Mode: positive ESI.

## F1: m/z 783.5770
195.139	3
215.181	3
337.254	13	C24H33O+
338.257	4
339.269	9	C24H35O+
355.265	40	C24H35O2+
356.268	11
357.280	100	C24H37O2+
358.284	24
373.275	21	C24H37O3+
374.279	5
[M+H]+ of C48H78O8; a weak lead is CC(CCC(=O)O)C1CCC2C3C(O)CC4CC(OC(=O)CCC(C)C5CCC6C7C(O)CC8CC(O)CCC8(C)C7CC(O)C56C)CCC4(C)C3CCC12C or something close to it. Confidence 0.52. RT 6.3 min.
Possible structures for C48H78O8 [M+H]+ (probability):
  0.38 CC(CCC(=O)O)C1CCC2C3C(O)CC4CC(OC(=O)CCC(C)C5CCC6C7C(O)CC8CC(O)CCC8(C)C7CC(O)C56C)CCC4(C)C3CCC12C
  0.10 CC(CCC(=O)OC1CCC2(C)C(C1)CC(O)C1C2CC(O)C2(C)C(C(C)CCC(=O)O)CCC12)C1CCC2C3CCC4CC(O)CCC4(C)C3CC(O)C12C
  0.07 CC(CCC(=O)OC1CCC2(C)C(C1)CC(O)C1C2CC(O)C2(C)C(C(C)CCC(=O)O)CCC12)C1CCC2C3C(O)CC4CC(O)CCC4(C)C3CCC12C
  0.45 other

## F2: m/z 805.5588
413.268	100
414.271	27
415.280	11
[M+Na]+ of C48H78O8; a weak lead is CC(CCC(=O)O)C1CCC2C3C(O)CC4CC(OC(=O)CCC(C)C5CCC6C7C(O)CC8CC(O)CCC8(C)C7CC(O)C56C)CCC4(C)C3CCC12C or something close to it. This ion alone may not settle the call. Confidence 0.51. RT 6.3 min.

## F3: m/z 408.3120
119.087	14
135.117	10	C10H15+
145.102	14	C11H13+
147.118	18	C11H15+
161.133	10	C12H17+
213.165	13	C16H21+
247.171	12	C16H23O2+
319.244	14	C24H31+ (loss of H11NO4)
337.253	57	C24H33O+ (loss of H9NO3)
338.259	15
355.263	100	C24H35O2+ (loss of 2 H2O + NH3)
356.269	25
357.279	24
373.277	16	C24H37O3+ (loss of H2O + NH3)
[M+NH4]+ of C24H38O4; a weak lead is 7alpha-hydroxy-3-oxo-5beta-cholan-24-oate, CC(CCC(=O)O)C1CCC2C3C(O)CC4CC(=O)CCC4(C)C3CCC12C or something close to it. Confidence 0.66. RT 6.3 min.
Possible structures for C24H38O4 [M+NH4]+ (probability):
  0.40 7alpha-hydroxy-3-oxo-5beta-cholan-24-oate, CC(CCC(=O)O)C1CCC2C3C(O)CC4CC(=O)CCC4(C)C3CCC12C
  0.24 12alpha-hydroxy-3-oxo-5beta-cholan-24-oate, CC(CCC(=O)O)C1CCC2C3CCC4CC(=O)CCC4(C)C3CC(O)C12C
  0.06 3beta-Hydroxy-11-oxo-5beta-cholan-24-oic Acid, CC(CCC(=O)O)C1CCC2C3CCC4CC(O)CCC4(C)C3C(=O)CC12C
  0.05 CC(CCC(=O)O)C1CCC2C3CC(=O)C4CC(O)CCC4(C)C3CCC12C
  0.25 other

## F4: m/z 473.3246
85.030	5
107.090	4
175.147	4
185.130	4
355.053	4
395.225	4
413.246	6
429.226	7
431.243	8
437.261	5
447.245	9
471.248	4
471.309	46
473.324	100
Ion formula C27H46NaO5+; adduct and structure open. This scan alone may not settle the call. RT 6.4 min.

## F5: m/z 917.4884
109.028	2	C6H5O2+
289.100	2
917.486	100	precursor
Best ion formula, uncertain: C47H74NaO16+. This scan alone may not settle the call. Confidence 0.74. RT 6.4 min.

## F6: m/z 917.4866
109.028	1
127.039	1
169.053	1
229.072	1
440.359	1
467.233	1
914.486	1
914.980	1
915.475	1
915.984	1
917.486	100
Best ion formula, uncertain: C47H74NaO16+. This scan alone may not settle the call. RT 6.4 min.

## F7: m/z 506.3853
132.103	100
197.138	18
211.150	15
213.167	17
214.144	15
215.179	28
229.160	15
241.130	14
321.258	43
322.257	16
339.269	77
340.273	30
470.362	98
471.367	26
Likely leucinodeoxycholic acid, CC(C)CC(NC(=O)CCC(C)C1CCC2C3CCC4CC(O)CCC4(C)C3CC(O)C12C)C(=O)O or a close isomer (C30H51NO5, [M+H]+). RT 6.5 min.

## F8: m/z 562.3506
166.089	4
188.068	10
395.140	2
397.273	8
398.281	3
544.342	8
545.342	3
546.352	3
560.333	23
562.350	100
Ion formula C33H49NNaO5+; adduct and structure open. RT 6.6 min.

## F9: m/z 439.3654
70.069	4
83.086	5	C6H11+
95.086	5	C7H11+
112.088	12	C5H10N3+
115.088	12
116.071	5	C5H10NO2+
141.068	6	C6H9N2O2+
158.094	34	C6H12N3O2+
175.121	27	C6H15N4O2+
336.332	4
380.321	17
422.334	13
439.365	100	precursor
A weak lead: FA 18:1 amide of arginine, C24H46N4O3, [M+H]+. Confidence 0.51. RT 6.6 min.

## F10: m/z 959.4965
169.051	3	C8H9O4+
170.054	1
331.103	1
485.127	1
488.234	2
488.741	1
956.494	1
957.000	1
957.495	1
959.497	100
Likely formula C49H76O17 ([M+Na]+, ion C49H76NaO17+). This ion alone may not settle the call. Confidence 0.82. RT 6.9 min.

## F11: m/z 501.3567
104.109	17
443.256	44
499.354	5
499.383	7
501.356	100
Best ion formula, uncertain: C29H50NaO5+. This scan alone may not settle the call. RT 7.0 min.

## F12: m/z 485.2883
98.984	10	H4O4P+
155.010	11	C3H8O5P+
313.214	5	C14H34O5P+
313.276	100	C19H37O3+
314.280	16
341.303	7
342.306	6
431.252	5
449.262	9
Likely the lipid LPG 16:0 (C22H45O9P, [M+H]+). Confidence 0.88. RT 7.3 min.

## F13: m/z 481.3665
95.086	20	C7H11+
109.102	14	C8H13+
147.119	10
149.096	14	C10H13O+
163.151	20
165.092	100	C10H13O2+
177.093	16
187.149	11	C14H19+
191.108	13	C12H15O2+
203.180	11	C15H23+
205.123	13	C13H17O2+
233.191	10	C16H25O+
443.348	12
481.367	44	precursor
Likely formula C30H50O3 ([M+Na]+, ion C30H50NaO3+). This scan alone may not settle the call. Confidence 0.81. RT 7.6 min.

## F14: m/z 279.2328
67.054	18	C5H7+
79.055	9	C6H7+
81.071	98	C6H9+
93.071	19	C7H9+
95.086	100	C7H11+
107.086	14	C8H11+
109.101	36	C8H13+
119.087	11
121.102	10	C9H13+
123.118	19	C9H15+
135.118	9	C10H15+
137.136	12
149.135	11
279.235	10	precursor
Likely the lipid FA 18:3 (C18H30O2, [M+H]+). Confidence 0.81. RT 7.9 min.

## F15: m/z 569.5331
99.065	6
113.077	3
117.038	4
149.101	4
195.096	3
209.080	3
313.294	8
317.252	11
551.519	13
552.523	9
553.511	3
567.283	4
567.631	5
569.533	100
Best ion formula, uncertain: C39H69O2+. This scan alone may not settle the call. RT 8.6 min.

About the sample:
Source: Acinonyx jubatus
Instrument: maXis
Sample: treatment: diet change to new meat diet; material: feces; time: DAY 4; health: healthy; method: C18 positive ESI maXis
Study: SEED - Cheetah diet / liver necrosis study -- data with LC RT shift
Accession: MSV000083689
